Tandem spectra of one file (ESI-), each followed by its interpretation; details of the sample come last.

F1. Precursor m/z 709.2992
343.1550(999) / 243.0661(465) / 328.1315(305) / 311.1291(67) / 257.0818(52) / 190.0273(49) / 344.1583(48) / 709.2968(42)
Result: Candidate ion formulas, none certain: C42H45O10- (97% of fragment height). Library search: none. Collision energy 27.5.

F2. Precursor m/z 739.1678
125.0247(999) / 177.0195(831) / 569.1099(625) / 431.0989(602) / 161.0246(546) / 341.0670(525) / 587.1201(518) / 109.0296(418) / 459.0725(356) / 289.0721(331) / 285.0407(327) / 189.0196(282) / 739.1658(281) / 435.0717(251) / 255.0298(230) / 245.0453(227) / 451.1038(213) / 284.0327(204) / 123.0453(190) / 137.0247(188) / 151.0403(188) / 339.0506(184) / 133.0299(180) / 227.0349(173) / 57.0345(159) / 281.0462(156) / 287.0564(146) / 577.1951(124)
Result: [M-H]- of C39H32O15; best candidate, uncertain: cinchonain IIa, O=C1CC(c2ccc(O)c(O)c2)c2c(cc(O)c3c2OC(c2ccc(O)c(O)c2)C(O)C3c2c(O)cc(O)c3c2OC(c2ccc(O)c(O)c2)C(O)C3)O1. Likely class: Flavonoids. Collision energy 27.5.
Assigned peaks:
- 57.0345 C3H5O-
- 109.0296 C6H5O2-
- 123.0453 C7H7O2-
- 125.0247 C6H5O3-
- 133.0299 C8H5O2-
- 137.0247 C7H5O3-
- 151.0403 C8H7O3-
- 161.0246 C9H5O3-
- 177.0195 C9H5O4-
- 227.0349 C13H7O4-
- 245.0453 C13H9O5-
- 281.0462 C16H9O5-
- 284.0327 C15H8O6-•
- 285.0407 C15H9O6-
- 287.0564 C15H11O6-
- 289.0721 C15H13O6-
- 339.0506 C18H11O7-
- 341.0670 C18H13O7-
- 431.0989 C21H19O10-
- 435.0717 C23H15O9-
- 451.1038 C24H19O9-
- 459.0725 C25H15O9-
- 569.1099 C31H21O11-
- 587.1201 C31H23O12-
- 739.1658 C39H31O15- (precursor)
Possible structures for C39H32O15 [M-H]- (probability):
- cinchonain IIa, O=C1CC(c2ccc(O)c(O)c2)c2c(cc(O)c3c2OC(c2ccc(O)c(O)c2)C(O)C3c2c(O)cc(O)c3c2OC(c2ccc(O)c(O)c2)C(O)C3)O1: 0.66
- other: 0.34

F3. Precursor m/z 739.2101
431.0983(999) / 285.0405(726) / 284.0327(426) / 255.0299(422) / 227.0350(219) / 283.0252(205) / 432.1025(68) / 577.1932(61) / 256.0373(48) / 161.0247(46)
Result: Likely Clitorin, CC1OC(OCC2OC(Oc3c(-c4ccc(O)cc4)oc4cc(O)cc(O)c4c3=O)C(OC3OC(C)C(O)C(O)C3O)C(O)C2O)C(O)C(O)C1O or a close isomer (C33H40O19, [M-H]-). Likely class: Flavonoids. Collision energy 27.5.
Assigned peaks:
- 161.0247 C9H5O3-
- 227.0350 C13H7O4-
- 284.0327 C15H8O6-•
- 285.0405 C15H9O6-
- 431.0983 C21H19O10-
- 577.1932 C28H33O13-
Possible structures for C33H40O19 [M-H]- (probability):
- Clitorin, CC1OC(OCC2OC(Oc3c(-c4ccc(O)cc4)oc4cc(O)cc(O)c4c3=O)C(OC3OC(C)C(O)C(O)C3O)C(O)C2O)C(O)C(O)C1O: 0.18
- Kaempferol 3-(2''-rhamnosylrutinoside), CC1OC(OC2C(OCC3OC(Oc4c(-c5ccc(O)cc5)oc5cc(O)cc(O)c5c4=O)C(O)C(O)C3O)OC(C)C(O)C2O)C(O)C(O)C1O: 0.06
- CC1OC(OC2C(Oc3c(-c4ccc(O)cc4)oc4cc(O)cc(O)c4c3=O)OC(CO)C(O)C2OC2OC(C)C(O)C(O)C2O)C(O)C(O)C1O: 0.05
- CC1OC(OC2C(C)OC(OCC3OC(Oc4c(-c5ccc(O)cc5)oc5cc(O)cc(O)c5c4=O)C(O)C(O)C3O)C(O)C2O)C(O)C(O)C1O: 0.03
- other: 0.68

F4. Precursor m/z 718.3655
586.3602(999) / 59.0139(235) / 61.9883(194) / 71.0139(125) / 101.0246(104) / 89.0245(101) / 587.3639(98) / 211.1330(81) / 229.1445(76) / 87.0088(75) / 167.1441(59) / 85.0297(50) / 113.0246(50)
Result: By mass alone: 101.0246 C4H5O3-, 89.0245 C3H5O3-, 87.0088 C3H3O3-, 71.0139 C3H3O2-, 59.0139 C2H3O2-. No formula scored well. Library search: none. Collision energy 27.5.

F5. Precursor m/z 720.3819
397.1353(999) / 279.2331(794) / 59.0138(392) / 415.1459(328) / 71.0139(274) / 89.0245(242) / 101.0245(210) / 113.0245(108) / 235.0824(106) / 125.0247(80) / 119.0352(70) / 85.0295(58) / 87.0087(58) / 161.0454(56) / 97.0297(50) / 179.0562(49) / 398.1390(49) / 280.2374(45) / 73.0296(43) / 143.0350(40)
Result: By mass alone: 125.0247 C6H5O3-, 113.0245 C5H5O3-, 101.0245 C4H5O3-, 89.0245 C3H5O3-, 87.0087 C3H3O3-, 85.0295 C4H5O2-, 71.0139 C3H3O2-, 59.0138 C2H3O2-. Possible markers: 89.0245 (lactate). No formula scored well. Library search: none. Collision energy 27.5.

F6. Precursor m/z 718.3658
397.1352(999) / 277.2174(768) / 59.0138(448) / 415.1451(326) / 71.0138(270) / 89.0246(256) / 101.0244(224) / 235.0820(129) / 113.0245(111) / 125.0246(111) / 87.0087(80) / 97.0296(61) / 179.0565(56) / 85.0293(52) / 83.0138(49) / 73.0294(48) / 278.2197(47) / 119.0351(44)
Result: Candidate ion formulas, none certain: C34H56NO15- (95% of fragment height). Under C34H56NO15-: main product ions: 415.1451 C15H27O13-, 397.1352 C15H25O12-, 277.2174 C18H29O2-, 235.0820 C9H15O7-, 179.0565 C6H11O6-, 125.0246 C6H5O3-, 119.0351 C4H7O4-, 113.0245 C5H5O3-, 101.0244 C4H5O3-, 97.0296 C5H5O2-, 89.0246 C3H5O3-, 87.0087 C3H3O3-, 85.0293 C4H5O2-, 83.0138 C4H3O2-, 73.0294 C3H5O2-, 71.0138 C3H3O2-, 59.0138 C2H3O2-. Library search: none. Collision energy 27.5.

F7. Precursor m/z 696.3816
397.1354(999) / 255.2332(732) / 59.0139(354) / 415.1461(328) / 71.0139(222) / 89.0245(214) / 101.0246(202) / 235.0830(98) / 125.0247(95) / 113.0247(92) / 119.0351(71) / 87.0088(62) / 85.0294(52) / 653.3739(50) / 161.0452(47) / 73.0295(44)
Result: By mass alone: 125.0247 C6H5O3-, 113.0247 C5H5O3-, 101.0246 C4H5O3-, 89.0245 C3H5O3-, 87.0088 C3H3O3-, 85.0294 C4H5O2-, 71.0139 C3H3O2-, 59.0139 C2H3O2-. Possible markers: 89.0245 (lactate). No formula scored well. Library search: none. Collision energy 27.5.

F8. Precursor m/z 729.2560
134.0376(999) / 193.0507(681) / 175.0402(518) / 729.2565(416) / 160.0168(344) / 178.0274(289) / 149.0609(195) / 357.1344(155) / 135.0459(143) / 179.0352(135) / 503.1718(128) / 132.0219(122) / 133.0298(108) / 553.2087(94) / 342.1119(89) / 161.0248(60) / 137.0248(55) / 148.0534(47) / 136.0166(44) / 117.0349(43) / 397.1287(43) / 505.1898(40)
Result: Tentatively Erythro-carolignan E, COc1cc(C=CC(=O)OCCCc2ccc(OC(COC(=O)C=Cc3ccc(O)c(OC)c3)C(O)c3ccc(O)c(OC)c3)c(OC)c2)ccc1O or a related isomer (C40H42O13, [M-H]-). Collision energy 27.5.
Assigned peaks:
- 117.0349 C8H5O-
- 133.0298 C8H5O2-
- 134.0376 C8H6O2-•
- 135.0459 C8H7O2-
- 137.0248 C7H5O3-
- 149.0609 C9H9O2-
- 161.0248 C9H5O3-
- 175.0402 C10H7O3-
- 178.0274 C9H6O4-•
- 179.0352 C9H7O4-
- 193.0507 C10H9O4-
- 357.1344 C20H21O6-
- 397.1287 C22H21O7-
- 503.1718 C29H27O8-
- 505.1898 C29H29O8-
- 553.2087 C30H33O10-
- 729.2565 C40H41O13- (precursor)
Possible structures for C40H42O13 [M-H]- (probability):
- Erythro-carolignan E, COc1cc(C=CC(=O)OCCCc2ccc(OC(COC(=O)C=Cc3ccc(O)c(OC)c3)C(O)c3ccc(O)c(OC)c3)c(OC)c2)ccc1O: 0.32
- COc1ccc(C(O)C(COC(=O)C=Cc2ccc(O)c(OC)c2)Oc2ccc(CCCOC(=O)C=Cc3ccc(O)c(OC)c3)cc2OC)cc1O: 0.04
- other: 0.64

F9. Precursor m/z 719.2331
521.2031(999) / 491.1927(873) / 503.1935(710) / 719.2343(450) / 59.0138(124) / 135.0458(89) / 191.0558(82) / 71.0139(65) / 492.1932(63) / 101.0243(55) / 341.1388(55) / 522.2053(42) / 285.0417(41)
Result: Candidate ion formulas, none certain: C38H39O14- (91% of fragment height). Top candidate: [M-H]- of C38H40O14. Under C38H39O14-: assigned ions: 521.2031 C26H33O11-, 503.1935 C26H31O10-, 491.1927 C25H31O10-, 341.1388 C20H21O5-, 285.0417 C15H9O6-, 191.0558 C7H11O6-, 135.0458 C8H7O2-, 101.0243 C4H5O3-, 71.0139 C3H3O2-, 59.0138 C2H3O2-. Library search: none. Collision energy 27.5.

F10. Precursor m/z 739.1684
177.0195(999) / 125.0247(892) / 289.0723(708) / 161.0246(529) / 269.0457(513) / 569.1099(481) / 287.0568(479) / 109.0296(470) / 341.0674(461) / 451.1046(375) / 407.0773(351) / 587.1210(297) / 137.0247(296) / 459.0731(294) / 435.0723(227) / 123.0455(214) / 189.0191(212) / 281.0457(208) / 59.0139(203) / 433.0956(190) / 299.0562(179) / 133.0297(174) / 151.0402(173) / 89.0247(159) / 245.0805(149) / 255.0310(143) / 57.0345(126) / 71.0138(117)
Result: [M-H]- of C39H32O15; best candidate, uncertain: cinchonain IIa, O=C1CC(c2ccc(O)c(O)c2)c2c(cc(O)c3c2OC(c2ccc(O)c(O)c2)C(O)C3c2c(O)cc(O)c3c2OC(c2ccc(O)c(O)c2)C(O)C3)O1. Likely class: Flavonoids. Collision energy 27.5.
Assigned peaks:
- 57.0345 C3H5O-
- 59.0139 C2H3O2-
- 71.0138 C3H3O2-
- 89.0247 C3H5O3-
- 109.0296 C6H5O2-
- 123.0455 C7H7O2-
- 125.0247 C6H5O3-
- 133.0297 C8H5O2-
- 137.0247 C7H5O3-
- 151.0402 C8H7O3-
- 161.0246 C9H5O3-
- 177.0195 C9H5O4-
- 269.0457 C15H9O5-
- 281.0457 C16H9O5-
- 287.0568 C15H11O6-
- 289.0723 C15H13O6-
- 299.0562 C16H11O6-
- 341.0674 C18H13O7-
- 407.0773 C22H15O8-
- 435.0723 C23H15O9-
- 451.1046 C24H19O9-
- 459.0731 C25H15O9-
- 569.1099 C31H21O11-
- 587.1210 C31H23O12-
Possible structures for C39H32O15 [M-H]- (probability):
- cinchonain IIa, O=C1CC(c2ccc(O)c(O)c2)c2c(cc(O)c3c2OC(c2ccc(O)c(O)c2)C(O)C3c2c(O)cc(O)c3c2OC(c2ccc(O)c(O)c2)C(O)C3)O1: 0.68
- other: 0.32

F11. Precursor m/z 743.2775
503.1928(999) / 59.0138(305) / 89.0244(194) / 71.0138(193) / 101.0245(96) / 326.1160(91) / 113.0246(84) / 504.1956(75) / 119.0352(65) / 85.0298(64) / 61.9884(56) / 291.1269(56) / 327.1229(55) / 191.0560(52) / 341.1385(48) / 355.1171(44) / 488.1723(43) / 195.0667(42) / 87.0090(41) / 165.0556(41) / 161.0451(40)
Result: Ion C34H47O18-, likely [M+CH3COO]- of C32H44O16; structure open. Collision energy 27.5.
Assigned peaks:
- 59.0138 C2H3O2-
- 71.0138 C3H3O2-
- 85.0298 C4H5O2-
- 87.0090 C3H3O3-
- 89.0244 C3H5O3-
- 101.0245 C4H5O3-
- 113.0246 C5H5O3-
- 119.0352 C4H7O4-
- 161.0451 C6H9O5-
- 165.0556 C9H9O3-
- 191.0560 C7H11O6-
- 195.0667 C10H11O4-
- 327.1229 C19H19O5-
- 341.1385 C20H21O5-
- 503.1928 C26H31O10-

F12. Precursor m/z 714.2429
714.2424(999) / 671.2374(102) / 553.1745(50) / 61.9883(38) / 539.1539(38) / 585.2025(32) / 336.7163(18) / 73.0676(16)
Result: Ion formula probably C37H32N9O7-. Collision energy 27.5.
Assigned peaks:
- 671.2374 C36H31N8O6- (loss of HNCO)
- 714.2424 C37H32N9O7- (precursor)

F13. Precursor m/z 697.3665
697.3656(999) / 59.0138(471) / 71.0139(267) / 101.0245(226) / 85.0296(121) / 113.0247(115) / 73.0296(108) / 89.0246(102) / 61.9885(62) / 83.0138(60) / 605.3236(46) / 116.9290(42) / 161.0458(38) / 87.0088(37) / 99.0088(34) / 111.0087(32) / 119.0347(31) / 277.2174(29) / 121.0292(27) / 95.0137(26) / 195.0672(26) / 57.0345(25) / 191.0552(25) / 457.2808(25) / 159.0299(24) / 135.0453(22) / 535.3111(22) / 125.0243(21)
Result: By mass alone: 113.0247 C5H5O3-, 111.0087 C5H3O3-, 101.0245 C4H5O3-, 99.0088 C4H3O3-, 95.0137 C5H3O2-, 89.0246 C3H5O3-, 87.0088 C3H3O3-, 85.0296 C4H5O2-, 83.0138 C4H3O2-, 73.0296 C3H5O2-, 71.0139 C3H3O2-, 59.0138 C2H3O2-, 57.0345 C3H5O-. Possible markers: 113.0247 (hexuronic acid or hexose fragment), 89.0246 (lactate). No formula scored well. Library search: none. Collision energy 27.5.

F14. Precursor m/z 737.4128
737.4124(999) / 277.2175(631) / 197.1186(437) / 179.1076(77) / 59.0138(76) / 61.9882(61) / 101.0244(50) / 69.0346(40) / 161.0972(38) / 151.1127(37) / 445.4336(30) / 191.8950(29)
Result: Ion C39H61O13-, likely [M-H]- of C39H62O13; structure open. Collision energy 27.5.
Assigned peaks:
- 59.0138 C2H3O2-
- 69.0346 C4H5O-
- 101.0244 C4H5O3-
- 151.1127 C10H15O-
- 161.0972 C11H13O-
- 179.1076 C11H15O2-
- 197.1186 C11H17O3-
- 277.2175 C18H29O2-
- 737.4124 C39H61O13- (precursor)

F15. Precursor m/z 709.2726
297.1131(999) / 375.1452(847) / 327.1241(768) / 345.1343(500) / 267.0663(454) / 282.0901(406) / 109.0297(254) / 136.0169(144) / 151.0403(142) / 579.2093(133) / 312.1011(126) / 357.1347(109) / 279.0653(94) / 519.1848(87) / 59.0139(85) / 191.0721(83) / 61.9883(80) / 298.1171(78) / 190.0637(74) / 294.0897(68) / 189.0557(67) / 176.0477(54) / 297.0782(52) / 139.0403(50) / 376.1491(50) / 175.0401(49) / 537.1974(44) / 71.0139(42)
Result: Ion formula probably C34H45O16-. Collision energy 27.5.
Assigned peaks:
- 59.0139 C2H3O2-
- 71.0139 C3H3O2-
- 109.0297 C6H5O2-
- 136.0169 C7H4O3-•
- 139.0403 C7H7O3-
- 151.0403 C8H7O3-
- 175.0401 C10H7O3-
- 189.0557 C11H9O3-
- 191.0721 C11H11O3-
- 267.0663 C16H11O4-
- 279.0653 C17H11O4-
- 282.0901 C17H14O4-•
- 297.0782 C17H13O5-
- 297.1131 C18H17O4-
- 312.1011 C18H16O5-•
- 327.1241 C19H19O5-
- 345.1343 C19H21O6-
- 357.1347 C20H21O6-
- 375.1452 C20H23O7-
- 537.1974 C26H33O12-
- 579.2093 C28H35O13-

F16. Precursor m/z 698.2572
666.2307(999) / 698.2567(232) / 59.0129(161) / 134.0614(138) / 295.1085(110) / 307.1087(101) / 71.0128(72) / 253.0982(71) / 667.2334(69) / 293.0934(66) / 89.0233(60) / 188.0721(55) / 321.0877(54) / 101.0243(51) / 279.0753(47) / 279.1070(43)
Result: Ion C34H40N3O13-, likely [M-H]- of C34H41N3O13; structure open. Collision energy 27.5.
Assigned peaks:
- 101.0243 C4H5O3-
- 134.0614 C8H8NO-
- 188.0721 C11H10NO2-
- 253.0982 C15H13N2O2-
- 293.0934 C17H13N2O3-
- 295.1085 C17H15N2O3-
- 307.1087 C18H15N2O3-
- 321.0877 C18H13N2O4-
- 666.2307 C33H36N3O12- (loss of CH4O)
- 698.2567 C34H40N3O13- (precursor)

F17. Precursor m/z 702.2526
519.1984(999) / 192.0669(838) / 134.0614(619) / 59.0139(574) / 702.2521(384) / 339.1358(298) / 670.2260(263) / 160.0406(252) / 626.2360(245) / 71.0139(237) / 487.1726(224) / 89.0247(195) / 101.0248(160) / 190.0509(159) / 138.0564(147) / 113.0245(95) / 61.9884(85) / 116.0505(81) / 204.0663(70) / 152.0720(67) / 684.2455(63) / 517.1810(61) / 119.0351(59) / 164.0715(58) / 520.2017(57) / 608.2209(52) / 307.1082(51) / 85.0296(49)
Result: Ion C33H40N3O14-, likely [M-H]- of C33H41N3O14; structure open. Collision energy 27.5.
Assigned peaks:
- 59.0139 C2H3O2-
- 71.0139 C3H3O2-
- 85.0296 C4H5O2-
- 89.0247 C3H5O3-
- 101.0248 C4H5O3-
- 113.0245 C5H5O3-
- 116.0505 C8H6N-
- 119.0351 C4H7O4-
- 134.0614 C8H8NO-
- 138.0564 C7H8NO2-
- 152.0720 C8H10NO2-
- 160.0406 C9H6NO2-
- 164.0715 C9H10NO2-
- 190.0509 C10H8NO3-
- 192.0669 C10H10NO3-
- 204.0663 C11H10NO3-
- 307.1082 C18H15N2O3-
- 339.1358 C19H19N2O4-
- 487.1726 C24H27N2O9-
- 519.1984 C25H31N2O10-
- 626.2360 C31H36N3O11- (loss of C2H4O3)
- 670.2260 C32H36N3O13- (loss of CH4O)
- 702.2521 C33H40N3O14- (precursor)

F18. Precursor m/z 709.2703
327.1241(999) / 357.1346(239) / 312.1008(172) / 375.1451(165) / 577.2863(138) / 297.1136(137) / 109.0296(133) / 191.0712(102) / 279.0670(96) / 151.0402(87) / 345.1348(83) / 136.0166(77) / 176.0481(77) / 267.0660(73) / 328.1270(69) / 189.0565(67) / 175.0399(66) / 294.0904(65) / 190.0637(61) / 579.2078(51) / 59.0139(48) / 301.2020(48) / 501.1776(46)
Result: Ion C34H45O16-, likely [M-H]- of C34H46O16; structure open. Collision energy 27.5.
Assigned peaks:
- 59.0139 C2H3O2-
- 109.0296 C6H5O2-
- 151.0402 C8H7O3-
- 175.0399 C10H7O3-
- 189.0565 C11H9O3-
- 191.0712 C11H11O3-
- 267.0660 C16H11O4-
- 279.0670 C17H11O4-
- 297.1136 C18H17O4-
- 301.2020 C16H29O5-
- 312.1008 C18H16O5-•
- 327.1241 C19H19O5-
- 345.1348 C19H21O6-
- 357.1346 C20H21O6-
- 375.1451 C20H23O7-
- 501.1776 C26H29O10-
- 579.2078 C28H35O13-

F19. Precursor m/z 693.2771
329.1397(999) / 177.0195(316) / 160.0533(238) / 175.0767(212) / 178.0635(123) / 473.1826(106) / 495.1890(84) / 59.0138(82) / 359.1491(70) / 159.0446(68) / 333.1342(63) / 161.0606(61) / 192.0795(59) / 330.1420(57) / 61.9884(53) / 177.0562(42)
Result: Ion C34H45O15-, likely [M-H]- of C34H46O15; structure open. Collision energy 27.5.
Assigned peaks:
- 59.0138 C2H3O2-
- 159.0446 C10H7O2-
- 160.0533 C10H8O2-•
- 161.0606 C10H9O2-
- 175.0767 C11H11O2-
- 177.0195 C9H5O4-
- 177.0562 C10H9O3-
- 178.0635 C10H10O3-•
- 329.1397 C19H21O5-
- 333.1342 C18H21O6-
- 359.1491 C20H23O6-
- 473.1826 C25H29O9-
- 495.1890 C24H31O11-

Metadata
Species named by the depositors: Clematis chinensis
Mass spectrometer: Q Exactive
Study: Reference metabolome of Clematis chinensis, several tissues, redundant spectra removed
